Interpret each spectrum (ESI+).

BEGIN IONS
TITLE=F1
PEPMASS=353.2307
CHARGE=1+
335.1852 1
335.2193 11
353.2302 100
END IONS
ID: Best ion formula, uncertain: C18H34NaO5+. This scan alone may not settle the call. (p = 0.88). Retention 3.2 min.
Fragment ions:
  335.2193 = C18H32NaO4+
  353.2302 = C18H34NaO5+ (precursor)

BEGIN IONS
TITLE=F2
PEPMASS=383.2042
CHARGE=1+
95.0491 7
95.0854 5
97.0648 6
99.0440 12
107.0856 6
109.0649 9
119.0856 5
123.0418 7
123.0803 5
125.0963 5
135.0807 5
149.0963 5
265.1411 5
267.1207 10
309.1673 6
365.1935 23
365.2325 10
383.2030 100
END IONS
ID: Ion C18H32NaO7+, likely [M+Na]+ of C18H32O7; structure open. This scan alone may not settle the call. (p = 0.75). Retention 3.2 min.
Fragment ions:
  95.0491 = C6H7O+
  95.0854 = C7H11+
  97.0648 = C6H9O+
  99.0440 = C5H7O2+
  107.0856 = C8H11+
  109.0649 = C7H9O+
  119.0856 = C9H11+
  123.0418 = C5H8NaO2+
  149.0963 = C10H13O+
  265.1411 = C13H22NaO4+
  267.1207 = C12H20NaO5+
  309.1673 = C15H26NaO5+
  365.1935 = C18H30NaO6+
  383.2030 = C18H32NaO7+ (precursor)

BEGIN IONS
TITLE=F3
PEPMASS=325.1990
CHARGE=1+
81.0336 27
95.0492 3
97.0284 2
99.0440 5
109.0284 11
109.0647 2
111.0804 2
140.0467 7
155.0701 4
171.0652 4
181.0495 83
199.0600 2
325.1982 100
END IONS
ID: Best ion formula, uncertain: C16H30NaO5+. This ion alone may not settle the call. Retention 3.3 min.

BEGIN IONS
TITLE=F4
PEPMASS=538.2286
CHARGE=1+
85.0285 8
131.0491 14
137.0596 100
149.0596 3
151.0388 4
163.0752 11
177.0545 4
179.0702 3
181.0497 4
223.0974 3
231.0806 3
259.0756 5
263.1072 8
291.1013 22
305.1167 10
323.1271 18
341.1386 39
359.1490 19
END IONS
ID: Tentatively Matairesinoside, COc1cc(CC2COC(=O)C2Cc2ccc(OC3OC(CO)C(O)C(O)C3O)c(OC)c2)ccc1O or a related isomer (C26H32O11, [M+NH4]+). Class: Lignan glycosides. (p = 0.52). Retention 3.2 min.
Fragment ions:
  85.0285 = C4H5O2+
  131.0491 = C9H7O+
  137.0596 = C8H9O2+
  163.0752 = C10H11O2+
  181.0497 = C9H9O4+
  259.0756 = C18H11O2+
  263.1072 = C18H15O2+
  291.1013 = C19H15O3+
  341.1386 = C20H21O5+
  359.1490 = C20H23O6+
Ranked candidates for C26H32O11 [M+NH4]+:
  Matairesinoside, COc1cc(CC2COC(=O)C2Cc2ccc(OC3OC(CO)C(O)C(O)C3O)c(OC)c2)ccc1O 0.52
  Styraxlignolide d, COc1cc(CC2C(=O)OCC2Cc2ccc(OC3OC(CO)C(O)C(O)C3O)c(OC)c2)ccc1O 0.08
  none of these 0.40

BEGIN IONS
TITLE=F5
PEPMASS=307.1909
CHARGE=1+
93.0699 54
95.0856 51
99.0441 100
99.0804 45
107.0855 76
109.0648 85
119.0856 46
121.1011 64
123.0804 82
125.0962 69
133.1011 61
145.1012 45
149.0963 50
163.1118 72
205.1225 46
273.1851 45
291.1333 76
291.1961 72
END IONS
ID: Best ion formula, uncertain: C18H27O4+. (p = 0.58). Retention 3.2 min.
Fragment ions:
  93.0699 = C7H9+
  95.0856 = C7H11+
  99.0441 = C5H7O2+
  99.0804 = C6H11O+
  107.0855 = C8H11+
  109.0648 = C7H9O+
  119.0856 = C9H11+
  145.1012 = C11H13+
  149.0963 = C10H13O+
  163.1118 = C11H15O+
  205.1225 = C13H17O2+

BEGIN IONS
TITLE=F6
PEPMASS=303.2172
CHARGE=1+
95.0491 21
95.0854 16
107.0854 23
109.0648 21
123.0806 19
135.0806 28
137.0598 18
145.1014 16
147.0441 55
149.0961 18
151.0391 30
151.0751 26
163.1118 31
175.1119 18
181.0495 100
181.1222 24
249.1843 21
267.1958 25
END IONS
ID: Best ion formula, uncertain: C16H31O5+. This scan alone may not settle the call. (p = 0.71). Retention 3.2 min.
Fragment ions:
  95.0491 = C6H7O+
  95.0854 = C7H11+
  107.0854 = C8H11+
  109.0648 = C7H9O+
  137.0598 = C8H9O2+
  145.1014 = C11H13+
  149.0961 = C10H13O+
  151.0751 = C9H11O2+
  163.1118 = C11H15O+
  249.1843 = C16H25O2+
  267.1958 = C16H27O3+

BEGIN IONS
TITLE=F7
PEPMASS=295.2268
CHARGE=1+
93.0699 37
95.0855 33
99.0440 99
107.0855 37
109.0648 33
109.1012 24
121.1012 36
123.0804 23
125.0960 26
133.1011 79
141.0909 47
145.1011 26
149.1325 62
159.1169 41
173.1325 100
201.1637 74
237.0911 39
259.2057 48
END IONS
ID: Ion C18H31O3+, likely [M+H]+ of C18H30O3; structure open. (p = 0.92). Retention 3.2 min.
Fragment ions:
  93.0699 = C7H9+
  95.0855 = C7H11+
  99.0440 = C5H7O2+
  107.0855 = C8H11+
  109.0648 = C7H9O+
  109.1012 = C8H13+
  141.0909 = C8H13O2+
  145.1011 = C11H13+
  149.1325 = C11H17+
  159.1169 = C12H15+
  201.1637 = C15H21+
  259.2057 = C18H27O+

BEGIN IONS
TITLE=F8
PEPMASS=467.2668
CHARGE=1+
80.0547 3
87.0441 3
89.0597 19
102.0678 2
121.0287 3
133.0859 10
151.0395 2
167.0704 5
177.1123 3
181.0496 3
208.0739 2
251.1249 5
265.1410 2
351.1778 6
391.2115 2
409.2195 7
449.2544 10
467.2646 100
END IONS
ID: By mass alone: 89.0597 C4H9O2+, 87.0441 C4H7O2+. Commonly read as 89.0597 (polyethylene glycol unit), though other structures fit. Formula: undetermined. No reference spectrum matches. Retention 3.3 min.

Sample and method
Source given for the study: Homo sapiens
Mass spectrometer: Q Exactive
This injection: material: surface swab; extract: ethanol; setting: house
Dataset: Homechem LCMS data
